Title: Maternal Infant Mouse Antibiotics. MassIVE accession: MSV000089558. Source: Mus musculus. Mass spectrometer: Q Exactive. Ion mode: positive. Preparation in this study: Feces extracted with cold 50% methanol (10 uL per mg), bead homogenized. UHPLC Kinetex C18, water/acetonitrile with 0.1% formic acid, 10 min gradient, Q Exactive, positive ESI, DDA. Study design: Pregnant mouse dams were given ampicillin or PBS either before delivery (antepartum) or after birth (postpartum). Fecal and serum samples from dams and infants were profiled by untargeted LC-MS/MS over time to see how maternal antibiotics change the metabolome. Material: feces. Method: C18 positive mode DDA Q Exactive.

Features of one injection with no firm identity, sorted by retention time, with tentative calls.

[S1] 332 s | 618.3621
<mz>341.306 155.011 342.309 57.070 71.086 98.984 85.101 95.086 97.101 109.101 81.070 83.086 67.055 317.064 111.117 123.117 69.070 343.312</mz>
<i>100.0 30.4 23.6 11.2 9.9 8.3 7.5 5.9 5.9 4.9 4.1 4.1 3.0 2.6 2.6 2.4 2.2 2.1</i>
<assignment>"C21H41O3+" "C3H8O5P+" "" "C4H9+" "C5H11+" "H4O4P+" "C6H13+" "C7H11+" "C7H13+" "C8H13+" "C6H9+" "C6H11+" "" "" "" "" "" ""</assignment>
ID: Likely the lipid LPI 18:0 (C27H53O12P, [M+NH4]+). (p = 0.79)

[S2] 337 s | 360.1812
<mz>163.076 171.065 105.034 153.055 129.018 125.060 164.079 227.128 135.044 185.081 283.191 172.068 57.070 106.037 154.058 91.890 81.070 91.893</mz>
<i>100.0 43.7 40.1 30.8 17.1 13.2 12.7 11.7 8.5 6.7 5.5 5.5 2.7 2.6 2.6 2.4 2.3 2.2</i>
<assignment>"C10H11O2+" "C8H11O4+" "C7H5O+" "C8H9O3+" "C5H5O4+" "C7H9O2+" "" "C12H19O4+" "C8H7O2+" "C9H13O4+" "" "" "" "" "" "" "" ""</assignment>
ID: C20H26NO5+; most likely C20H22O5 as [M+NH4]+. No structure assigned. Class: Benzene and substituted derivatives. (p = 0.71).
Structure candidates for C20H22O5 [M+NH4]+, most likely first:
- 0.30 Di(propylene glycol) dibenzoate, CC(COCC(C)OC(=O)c1ccccc1)OC(=O)c1ccccc1
- 0.16 2-(2-benzoyloxypropoxy)propyl benzoate, CC(COC(=O)c1ccccc1)OCC(C)OC(=O)c1ccccc1
- 0.08 3-(3-benzoyloxypropoxy)propyl benzoate, O=C(OCCCOCCCOC(=O)c1ccccc1)c1ccccc1
- 0.04 2-(1-benzoyloxypropan-2-yloxy)propyl benzoate, CC(COC(=O)c1ccccc1)OC(C)COC(=O)c1ccccc1
- 0.42 none of these

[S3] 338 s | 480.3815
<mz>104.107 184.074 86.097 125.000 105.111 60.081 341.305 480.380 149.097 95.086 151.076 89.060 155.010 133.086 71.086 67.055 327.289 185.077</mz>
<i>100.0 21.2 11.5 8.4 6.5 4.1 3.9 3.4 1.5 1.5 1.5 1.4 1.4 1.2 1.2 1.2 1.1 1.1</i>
<assignment>"C5H14NO+" "C5H15NO4P+" "C5H12N+" "C2H6O4P+" "" "C3H10N+" "" "C25H55NO5P+ precursor" "" "" "" "" "" "" "" "" "" ""</assignment>
ID: Tentatively 2-hydroxyicosyl 2-(trimethylazaniumyl)ethyl phosphate, CCCCCCCCCCCCCCCCCCC(O)COP(=O)([O-])OCC[N+](C)(C)C or a related isomer (C25H54NO5P, [M+H]+). (p = 0.51).
Structure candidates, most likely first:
- 0.38 2-hydroxyicosyl 2-(trimethylazaniumyl)ethyl phosphate, CCCCCCCCCCCCCCCCCCC(O)COP(=O)([O-])OCC[N+](C)(C)C as [M+H]+
- 0.06 CCCCCCCCCCCCCCCCOCC(CP(=O)(O)OCC[N+](C)(C)C)OC as [M+H]+
- 0.05 CCCCCCCCCCCCCCCCCC(CO)COP(=O)(O)OCC[N+](C)(C)C as [M+H]+
- 0.03 CC(C)CCCCCCCCCCCCCCC(CO)COP(=O)(O)OCC[N+](C)(C)C as [M+H]+
- 0.03 CCCCCCCCCCCCCCCCCC(COP(=O)([O-])OCC[N+](C)(C)C)OC as [M+H]+ (in silico)
- 0.45 none of these

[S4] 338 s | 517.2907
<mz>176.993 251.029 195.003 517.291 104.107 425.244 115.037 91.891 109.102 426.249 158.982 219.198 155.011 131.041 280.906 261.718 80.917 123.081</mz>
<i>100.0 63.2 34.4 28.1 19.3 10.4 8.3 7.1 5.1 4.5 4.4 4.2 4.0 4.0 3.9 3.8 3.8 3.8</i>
<assignment>"C3H7NaO5P+" "C6H13NaO7P+" "C3H9NaO6P+" "C24H47NaO8P+ precursor" "" "C21H39NaO5P+" "C3H8NaO3+" "" "C8H13+" "" "C3H5NaO4P+" "" "" "" "" "" "" ""</assignment>
ID: Tentatively the lipid LPG O-18:2 (C24H47O8P, [M+Na]+). (p = 0.63)

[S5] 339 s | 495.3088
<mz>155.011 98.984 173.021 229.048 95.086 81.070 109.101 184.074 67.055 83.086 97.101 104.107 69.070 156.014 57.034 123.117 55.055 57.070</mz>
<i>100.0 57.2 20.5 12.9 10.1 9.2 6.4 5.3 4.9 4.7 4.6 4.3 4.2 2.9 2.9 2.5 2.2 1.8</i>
<assignment>"C3H8O5P+" "H4O4P+" "C3H10O6P+" "C6H14O7P+" "C7H11+" "C6H9+" "C8H13+" "" "C5H7+" "C6H11+" "C7H13+" "" "C5H9+" "" "" "" "" ""</assignment>
ID: C24H48O8P+; most likely C24H47O8P as [M+H]+. No structure assigned. Class: Glycerophospholipids. (p = 0.99)

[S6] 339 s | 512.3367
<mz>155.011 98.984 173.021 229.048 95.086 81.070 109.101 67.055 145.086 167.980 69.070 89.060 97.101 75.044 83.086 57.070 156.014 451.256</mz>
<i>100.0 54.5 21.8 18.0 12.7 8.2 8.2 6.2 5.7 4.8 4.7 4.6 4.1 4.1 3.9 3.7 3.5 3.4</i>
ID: Low-mass fragments fit 145.086 C7H13O3+, 109.101 C8H13+, 95.086 C7H11+, 81.070 C6H9+, 67.055 C5H7+. Ranked ion formulas (unconfirmed): C24H51NO8P+ 0.15. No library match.

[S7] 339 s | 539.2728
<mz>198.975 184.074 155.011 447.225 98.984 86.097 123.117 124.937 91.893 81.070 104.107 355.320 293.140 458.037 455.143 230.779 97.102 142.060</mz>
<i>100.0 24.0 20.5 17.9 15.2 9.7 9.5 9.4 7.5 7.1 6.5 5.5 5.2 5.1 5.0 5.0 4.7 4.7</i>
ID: Low-mass fragments fit 123.117 C9H15+, 104.107 C5H14NO+, 86.097 C5H12N+, 81.070 C6H9+. Formula: undetermined. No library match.

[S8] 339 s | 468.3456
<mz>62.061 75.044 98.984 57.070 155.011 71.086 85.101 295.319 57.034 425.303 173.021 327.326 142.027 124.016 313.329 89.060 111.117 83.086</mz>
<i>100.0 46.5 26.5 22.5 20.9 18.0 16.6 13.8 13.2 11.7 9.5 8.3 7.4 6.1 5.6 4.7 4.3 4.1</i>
<assignment>"C2H8NO+" "C3H7O2+" "H4O4P+" "C4H9+" "C3H8O5P+" "C5H11+" "C6H13+" "" "C3H5O+" "C21H46O6P+" "C3H10O6P+" "C21H43O2+" "C2H9NO4P+" "C2H7NO3P+" "" "" "C8H15+" "C6H11+"</assignment>
ID: Likely the lipid LPE O-18:0 (C23H50NO6P, [M+H]+). (p = 0.71)

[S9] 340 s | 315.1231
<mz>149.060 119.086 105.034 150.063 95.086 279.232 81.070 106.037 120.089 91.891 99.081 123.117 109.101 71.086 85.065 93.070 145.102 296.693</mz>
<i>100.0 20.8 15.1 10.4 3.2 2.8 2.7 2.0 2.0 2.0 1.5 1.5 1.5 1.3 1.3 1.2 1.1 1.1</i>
<assignment>"C9H9O2+ (piece *CCOC(=O)c1ccccc1)" "C9H11+" "C7H5O+ benzoyl" "" "" "" "" "" "" "" "" "" "" "" "" "" "" ""</assignment>
ID: Likely Diethylene glycol dibenzoate, O=C(OCCOCCOC(=O)c1ccccc1)c1ccccc1 (C18H18O5, [M+H]+). (p = 0.82).
Structure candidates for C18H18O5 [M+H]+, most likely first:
- 0.82 Diethylene glycol dibenzoate, O=C(OCCOCCOC(=O)c1ccccc1)c1ccccc1
- 0.18 none of these

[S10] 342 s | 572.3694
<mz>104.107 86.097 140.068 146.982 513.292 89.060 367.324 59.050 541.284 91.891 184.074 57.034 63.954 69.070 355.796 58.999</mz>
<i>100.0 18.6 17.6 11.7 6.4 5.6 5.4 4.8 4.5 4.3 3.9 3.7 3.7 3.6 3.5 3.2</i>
<assignment>"C5H14NO+" "C5H12N+" "C5H11NNaO2+" "C2H5NaO4P+" "" "" "" "C3H7O+" "" "" "" "" "" "" "" ""</assignment>
ID: C28H56NNaO7P+; most likely C28H56NO7P as [M+Na]+. No structure assigned. Class: Glycerophospholipids. A better scan would help confirm this. (p = 0.92)

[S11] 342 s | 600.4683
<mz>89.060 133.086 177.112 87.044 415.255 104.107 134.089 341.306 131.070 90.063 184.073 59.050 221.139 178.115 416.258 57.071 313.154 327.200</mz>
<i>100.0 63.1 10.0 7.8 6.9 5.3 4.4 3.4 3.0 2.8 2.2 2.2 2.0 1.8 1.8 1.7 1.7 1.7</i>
<assignment>"C4H9O2+" "C6H13O3+" "C8H17O4+" "C4H7O2+" "C18H39O10+" "" "" "" "" "" "" "" "" "" "" "" "" ""</assignment>
ID: [M+NH4]+ of C30H62O10; probably Polidocanol, CCCCCCCCCCCCOCCOCCOCCOCCOCCOCCOCCOCCOCCO or a near isomer. (p = 0.85).
Structure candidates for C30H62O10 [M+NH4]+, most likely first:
- 0.85 Polidocanol, CCCCCCCCCCCCOCCOCCOCCOCCOCCOCCOCCOCCOCCO
- 0.15 none of these

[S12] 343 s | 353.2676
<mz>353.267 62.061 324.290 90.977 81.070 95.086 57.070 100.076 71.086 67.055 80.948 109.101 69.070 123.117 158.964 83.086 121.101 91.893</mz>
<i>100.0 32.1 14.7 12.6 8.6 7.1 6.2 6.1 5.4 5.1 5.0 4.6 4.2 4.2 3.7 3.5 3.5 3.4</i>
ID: Low-mass fragments fit 123.117 C9H15+, 121.101 C9H13+, 109.101 C8H13+, 100.076 C5H10NO+, 95.086 C7H11+, 83.086 C6H11+, 81.070 C6H9+, 71.086 C5H11+, 69.070 C5H9+, 67.055 C5H7+, 62.061 C2H8NO+, 57.070 C4H9+. Formula: undetermined. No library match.

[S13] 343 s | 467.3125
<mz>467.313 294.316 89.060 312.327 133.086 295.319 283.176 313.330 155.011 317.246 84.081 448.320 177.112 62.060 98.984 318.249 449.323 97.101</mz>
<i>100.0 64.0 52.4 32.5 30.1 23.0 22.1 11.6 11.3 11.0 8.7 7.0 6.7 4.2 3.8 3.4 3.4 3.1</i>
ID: Low-mass fragments fit 133.086 C6H13O3+, 89.060 C4H9O2+, 84.081 C5H10N+, 62.060 C2H8NO+. Often a marker: 133.086 (polyethylene glycol unit), 89.060 (polyethylene glycol unit); isomers are possible. Ranked ion formulas (unconfirmed): C25H43N2O6+ 0.16. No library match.

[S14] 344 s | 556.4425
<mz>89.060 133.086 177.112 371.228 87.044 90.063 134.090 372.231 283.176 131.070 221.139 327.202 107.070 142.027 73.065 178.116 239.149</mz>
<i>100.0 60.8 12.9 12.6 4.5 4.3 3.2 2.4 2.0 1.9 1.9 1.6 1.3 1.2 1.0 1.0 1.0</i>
<assignment>"C4H9O2+" "C6H13O3+" "C8H17O4+" "C16H35O9+" "C4H7O2+" "" "" "" "" "" "" "" "" "" "" "" ""</assignment>
ID: [M+NH4]+ of C28H58O9; probably Octaethylene glycol monododecyl ether, CCCCCCCCCCCCOCCOCCOCCOCCOCCOCCOCCOCCO or a near isomer. Class: Organooxygen compounds. (p = 0.74).
Structure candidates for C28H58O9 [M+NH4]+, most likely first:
- 0.74 Octaethylene glycol monododecyl ether, CCCCCCCCCCCCOCCOCCOCCOCCOCCOCCOCCOCCO
- 0.26 none of these

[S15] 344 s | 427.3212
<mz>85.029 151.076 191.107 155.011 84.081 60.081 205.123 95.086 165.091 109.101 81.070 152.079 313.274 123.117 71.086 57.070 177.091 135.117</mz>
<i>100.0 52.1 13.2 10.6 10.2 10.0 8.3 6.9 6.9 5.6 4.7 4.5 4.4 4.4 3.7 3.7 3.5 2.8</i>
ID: Low-mass fragments fit 151.076 C9H11O2+, 109.101 C8H13+, 95.086 C7H11+, 85.029 C4H5O2+, 84.081 C5H10N+, 60.081 C3H10N+. Often a marker: 85.029 (the acylcarnitine marker); isomers are possible. Formula: undetermined. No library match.
